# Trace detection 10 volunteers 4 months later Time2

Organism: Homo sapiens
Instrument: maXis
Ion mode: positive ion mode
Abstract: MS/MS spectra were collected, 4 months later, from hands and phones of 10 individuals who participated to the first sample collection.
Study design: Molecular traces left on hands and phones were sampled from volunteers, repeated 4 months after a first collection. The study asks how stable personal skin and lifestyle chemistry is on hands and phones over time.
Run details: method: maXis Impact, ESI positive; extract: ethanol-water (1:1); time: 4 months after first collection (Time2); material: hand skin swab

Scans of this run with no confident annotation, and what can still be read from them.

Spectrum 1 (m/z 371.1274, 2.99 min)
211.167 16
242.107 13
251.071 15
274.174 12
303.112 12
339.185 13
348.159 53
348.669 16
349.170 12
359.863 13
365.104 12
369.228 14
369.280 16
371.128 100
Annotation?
Ion formula probably C15H24NaO9+. Another ion of the same compound would help confirm this. Much of the strong signal is not assigned to this ion.

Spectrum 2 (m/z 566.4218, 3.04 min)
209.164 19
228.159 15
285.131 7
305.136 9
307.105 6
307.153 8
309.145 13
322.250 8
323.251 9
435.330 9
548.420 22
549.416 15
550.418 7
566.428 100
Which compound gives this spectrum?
Ion formula probably C30H56N5O5+. The call may need more than this one scan. Estimated probability 0.64.
Peak formulas, by exact mass: 209.164 = C12H21N2O+ | 228.159 = C12H22NO3+ | 322.250 = C18H32N3O2+ | 323.251 = C15H35N2O5+ | 435.330 = C24H43N4O3+ | 548.420 = C30H54N5O4+ | 566.428 = C30H56N5O5+ precursor
Possible structures for C30H55N5O5 [M+H]+ (probability): CC(C)CC1NC(=O)C(CC(C)C)NC(=O)C(CC(C)C)NC(=O)C(CC(C)C)NC(=O)C(CC(C)C)NC1=O, p=0.19 | Viscumamide, CCC(C)C1NC(=O)C(CC(C)C)NC(=O)C(C(C)CC)NC(=O)C(CC(C)C)NC(=O)C(CC(C)C)NC1=O, p=0.08 | Clavatustide C, CCC(C)C1NC(=O)C(CC(C)C)NC(=O)C(CC(C)C)NC(=O)C(CC(C)C)NC(=O)C(C(C)CC)NC1=O, p=0.04 | none of these, p=0.69

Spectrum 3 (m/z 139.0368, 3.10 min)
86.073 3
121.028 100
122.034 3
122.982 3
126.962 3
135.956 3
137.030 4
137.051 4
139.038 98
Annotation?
Ion formula probably C7H7O3+. A better scan would help confirm this. Estimated probability 0.80.
Peak formulas, by exact mass: 121.028 = C7H5O2+ | 139.038 = C7H7O3+ precursor
Possible structures for C7H6O3 [M+H]+ (probability): Salicylic acid, O=C(O)c1ccccc1O, p=0.41 | 4-oxocyclohexa-1,5-diene-1-carboxylic acid, O=C1C=CC(C(=O)O)=CC1, p=0.03 | none of these, p=0.56

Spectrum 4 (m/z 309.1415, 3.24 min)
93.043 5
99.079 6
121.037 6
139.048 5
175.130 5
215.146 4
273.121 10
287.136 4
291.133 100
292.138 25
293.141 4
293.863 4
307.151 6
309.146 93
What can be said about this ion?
Likely formula C15H20N2O5 ([M+H]+, ion C15H21N2O5+). A better scan would help confirm this. Estimated probability 0.71.
Peak formulas, by exact mass: 93.043 = C5H5N2+ | 99.079 = C6H11O+ | 139.048 = C6H7N2O2+ | 273.121 = C15H17N2O3+ | 291.133 = C15H19N2O4+ | 309.146 = C15H21N2O5+ precursor

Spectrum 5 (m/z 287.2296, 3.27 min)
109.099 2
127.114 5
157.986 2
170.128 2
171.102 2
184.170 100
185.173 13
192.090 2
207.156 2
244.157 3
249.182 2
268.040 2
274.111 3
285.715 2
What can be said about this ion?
[M+H]+ of C15H30N2O3, probably carboxymethyl-dimethyl-[3-(octanoylamino)propyl]azanium, CCCCCCCC(=O)NCCC[N+](C)(C)CC(=O)[O-]. A better scan would help confirm this. Estimated probability 0.75.
Peak formulas, by exact mass: 184.170 = C11H22NO+ from *CCCNC(=O)CCCCCCC
Possible structures for C15H30N2O3 [M+H]+ (probability): carboxymethyl-dimethyl-[3-(octanoylamino)propyl]azanium, CCCCCCCC(=O)NCCC[N+](C)(C)CC(=O)[O-], p=0.75 | none of these, p=0.25

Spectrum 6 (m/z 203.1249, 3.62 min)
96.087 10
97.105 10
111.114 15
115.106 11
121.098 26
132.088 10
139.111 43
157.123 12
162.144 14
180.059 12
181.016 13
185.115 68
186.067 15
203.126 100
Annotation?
Ion formula probably C10H19O4+. A better scan would help confirm this.

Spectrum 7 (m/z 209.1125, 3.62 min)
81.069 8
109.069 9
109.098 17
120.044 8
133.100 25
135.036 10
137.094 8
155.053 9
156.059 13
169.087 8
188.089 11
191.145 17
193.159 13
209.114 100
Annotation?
Ion formula probably C10H18NaO3+. The call may need more than this one scan.

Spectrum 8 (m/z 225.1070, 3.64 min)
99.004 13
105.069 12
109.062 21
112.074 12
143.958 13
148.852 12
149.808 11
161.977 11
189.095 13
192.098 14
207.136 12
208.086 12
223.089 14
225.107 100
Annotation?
Ion formula probably C10H18NaO4+. Another ion of the same compound would help confirm this.

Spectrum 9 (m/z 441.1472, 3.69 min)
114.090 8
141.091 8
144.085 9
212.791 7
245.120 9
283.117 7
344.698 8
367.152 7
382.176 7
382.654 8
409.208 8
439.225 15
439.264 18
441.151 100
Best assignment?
Ion formula probably C22H26NaO8+. Another ion of the same compound would help confirm this.

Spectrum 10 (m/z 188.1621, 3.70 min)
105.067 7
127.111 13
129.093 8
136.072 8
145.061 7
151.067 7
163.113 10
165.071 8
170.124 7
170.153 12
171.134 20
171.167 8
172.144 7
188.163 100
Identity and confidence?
Ion formula probably C10H22NO2+. A better scan would help confirm this.

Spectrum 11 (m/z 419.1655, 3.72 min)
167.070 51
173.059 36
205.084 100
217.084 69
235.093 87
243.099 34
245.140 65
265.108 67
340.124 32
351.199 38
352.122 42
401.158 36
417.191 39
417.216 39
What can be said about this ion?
Tentatively syringaresinol, COc1cc(C2OCC3C(c4cc(OC)c(O)c(OC)c4)OCC23)cc(OC)c1O (C22H26O8, [M+H]+). Estimated probability 0.58.
Peak formulas, by exact mass: 167.070 = C9H11O3+ | 173.059 = C11H9O2+ | 205.084 = C12H13O3+ | 217.084 = C13H13O3+ | 243.099 = C15H15O3+ | 245.140 = C12H21O5+ | 265.108 = C14H17O5+ | 401.158 = C22H25O7+
Possible structures for C22H26O8 [M+H]+ (probability): syringaresinol, COc1cc(C2OCC3C(c4cc(OC)c(O)c(OC)c4)OCC23)cc(OC)c1O, p=0.58 | none of these, p=0.42

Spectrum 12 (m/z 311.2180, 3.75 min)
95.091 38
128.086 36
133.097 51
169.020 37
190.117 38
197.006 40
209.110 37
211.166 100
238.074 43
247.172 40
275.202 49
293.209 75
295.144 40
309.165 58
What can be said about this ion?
Ion formula probably C18H31O4+. A better scan would help confirm this. Much of the strong signal is not assigned to this ion.

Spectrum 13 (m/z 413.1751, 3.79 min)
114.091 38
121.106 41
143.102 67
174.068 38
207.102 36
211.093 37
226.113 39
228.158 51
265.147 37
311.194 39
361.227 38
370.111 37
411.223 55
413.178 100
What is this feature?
Composition C18H30NaO9+; not identified further. Another ion of the same compound would help confirm this. Much of the strong signal is not assigned to this ion.

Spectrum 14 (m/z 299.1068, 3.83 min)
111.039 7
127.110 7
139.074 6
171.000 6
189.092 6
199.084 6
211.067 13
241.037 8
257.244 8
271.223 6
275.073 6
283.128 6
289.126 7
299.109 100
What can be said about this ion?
Ion formula probably C12H20NaO7+. Another ion of the same compound would help confirm this.

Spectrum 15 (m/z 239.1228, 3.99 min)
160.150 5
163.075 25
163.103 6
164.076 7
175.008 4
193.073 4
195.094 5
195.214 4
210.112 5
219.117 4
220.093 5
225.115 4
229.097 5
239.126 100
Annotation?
Ion formula probably C11H20NaO4+. Another ion of the same compound would help confirm this.

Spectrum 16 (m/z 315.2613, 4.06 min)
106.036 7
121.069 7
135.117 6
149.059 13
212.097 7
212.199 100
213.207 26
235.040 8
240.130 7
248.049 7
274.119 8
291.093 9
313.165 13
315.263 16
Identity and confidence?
Composition C17H35N2O3+; not identified further. A better scan would help confirm this. Estimated probability 0.92.
Peak formulas, by exact mass: 135.117 = C10H15+ | 149.059 = C9H9O2+ | 212.199 = C13H26NO+ | 315.263 = C17H35N2O3+ precursor
Possible structures for C17H34N2O3 [M+H]+ (probability): 2-[3-(decanoylamino)propyl-dimethylazaniumyl]acetate, CCCCCCCCCC(=O)NCCC[N+](C)(C)CC(=O)[O-], p=0.43 | none of these, p=0.57

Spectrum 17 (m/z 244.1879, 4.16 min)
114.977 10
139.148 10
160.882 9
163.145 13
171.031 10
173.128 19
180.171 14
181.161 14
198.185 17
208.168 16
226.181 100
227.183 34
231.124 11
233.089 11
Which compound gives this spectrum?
Tentatively N-Undecanoylglycine, CCCCCCCCCCC(=O)NCC(=O)O or a related isomer (C13H25NO3, [M+H]+). A better scan would help confirm this. Estimated probability 0.51.
Peak formulas, by exact mass: 139.148 = C10H19+ | 198.185 = C12H24NO+ | 208.168 = C13H22NO+ | 226.181 = C13H24NO2+
Possible structures for C13H25NO3 [M+H]+ (probability): N-Undecanoylglycine, CCCCCCCCCCC(=O)NCC(=O)O, p=0.35 | none of these, p=0.65

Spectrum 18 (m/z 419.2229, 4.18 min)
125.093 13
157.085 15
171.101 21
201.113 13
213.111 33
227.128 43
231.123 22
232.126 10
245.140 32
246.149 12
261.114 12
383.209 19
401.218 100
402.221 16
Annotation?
Ion formula probably C20H35O9+.
Peak formulas, by exact mass: 157.085 = C8H13O3+ | 171.101 = C9H15O3+ | 201.113 = C10H17O4+ | 213.111 = C11H17O4+ | 227.128 = C12H19O4+ | 231.123 = C11H19O5+ | 245.140 = C12H21O5+ | 383.209 = C20H31O7+ | 401.218 = C20H33O8+

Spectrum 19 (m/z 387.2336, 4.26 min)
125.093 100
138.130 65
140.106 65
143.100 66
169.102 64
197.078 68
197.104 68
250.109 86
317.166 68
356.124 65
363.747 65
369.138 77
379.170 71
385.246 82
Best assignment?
Ion formula probably C20H35O7+. Another ion of the same compound would help confirm this. Much of the strong signal is not assigned to this ion.

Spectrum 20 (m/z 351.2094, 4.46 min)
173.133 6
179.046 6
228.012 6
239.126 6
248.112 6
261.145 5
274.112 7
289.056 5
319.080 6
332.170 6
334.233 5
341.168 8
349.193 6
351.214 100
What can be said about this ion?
Ion formula probably C18H32NaO5+. Another ion of the same compound would help confirm this.

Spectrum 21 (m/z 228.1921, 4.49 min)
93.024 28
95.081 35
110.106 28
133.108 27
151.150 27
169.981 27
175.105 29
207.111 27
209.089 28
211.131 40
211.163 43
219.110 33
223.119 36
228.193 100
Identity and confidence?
Ion formula probably C13H26NO2+. A better scan would help confirm this. Much of the strong signal is not assigned to this ion.

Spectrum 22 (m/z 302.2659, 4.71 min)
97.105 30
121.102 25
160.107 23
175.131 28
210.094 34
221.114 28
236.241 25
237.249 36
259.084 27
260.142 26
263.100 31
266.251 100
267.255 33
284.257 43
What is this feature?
Ion formula probably C17H36NO3+. A better scan would help confirm this. Much of the strong signal is not assigned to this ion.

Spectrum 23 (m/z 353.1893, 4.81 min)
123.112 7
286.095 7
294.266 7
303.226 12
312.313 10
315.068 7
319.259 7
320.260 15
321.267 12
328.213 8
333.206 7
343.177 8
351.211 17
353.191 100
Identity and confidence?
Ion formula probably C17H30NaO6+. Another ion of the same compound would help confirm this.

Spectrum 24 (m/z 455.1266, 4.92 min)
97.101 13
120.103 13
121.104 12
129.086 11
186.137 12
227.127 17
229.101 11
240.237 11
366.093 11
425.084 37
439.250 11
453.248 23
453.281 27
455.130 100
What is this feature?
Ion formula probably C22H24NaO9+. Another ion of the same compound would help confirm this.

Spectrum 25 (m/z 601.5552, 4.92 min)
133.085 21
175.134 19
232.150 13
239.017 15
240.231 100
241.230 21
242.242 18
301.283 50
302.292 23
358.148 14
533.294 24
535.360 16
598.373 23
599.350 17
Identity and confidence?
Ion formula probably C34H73N4O4+. A better scan would help confirm this.

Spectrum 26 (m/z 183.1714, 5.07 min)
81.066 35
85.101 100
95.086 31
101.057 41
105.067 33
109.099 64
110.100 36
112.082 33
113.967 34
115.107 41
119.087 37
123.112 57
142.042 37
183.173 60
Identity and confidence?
Ion formula probably C12H23O+. A better scan would help confirm this. Much of the strong signal is not assigned to this ion.

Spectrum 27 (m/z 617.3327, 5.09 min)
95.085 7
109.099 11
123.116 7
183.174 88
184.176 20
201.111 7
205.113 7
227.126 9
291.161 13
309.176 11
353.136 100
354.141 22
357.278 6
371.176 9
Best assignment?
Ion formula probably C28H57O10S2+. A better scan would help confirm this.

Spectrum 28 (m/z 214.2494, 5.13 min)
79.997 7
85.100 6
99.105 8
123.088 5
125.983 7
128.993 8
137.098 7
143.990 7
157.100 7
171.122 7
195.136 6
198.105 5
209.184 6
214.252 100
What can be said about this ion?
Ion formula probably C14H32N+. A better scan would help confirm this.

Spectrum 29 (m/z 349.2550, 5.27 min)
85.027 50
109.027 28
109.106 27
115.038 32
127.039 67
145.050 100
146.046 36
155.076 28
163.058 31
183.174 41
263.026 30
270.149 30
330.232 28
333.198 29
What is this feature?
Composition C18H37O6+; not identified further. A better scan would help confirm this. Much of the strong signal is not assigned to this ion.
